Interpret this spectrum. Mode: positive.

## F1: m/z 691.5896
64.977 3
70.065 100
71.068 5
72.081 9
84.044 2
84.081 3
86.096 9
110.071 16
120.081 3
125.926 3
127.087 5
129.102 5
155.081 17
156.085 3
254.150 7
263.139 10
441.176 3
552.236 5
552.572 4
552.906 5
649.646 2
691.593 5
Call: Fragments with one fitting formula: 155.081 C7H11N2O2+, 127.087 C6H11N2O+, 110.071 C5H8N3+, 86.096 C5H12N+, 72.081 C4H10N+, 70.065 C4H8N+. Candidate ion formulas, none certain: C42H80N2O3P+, score 0.09.
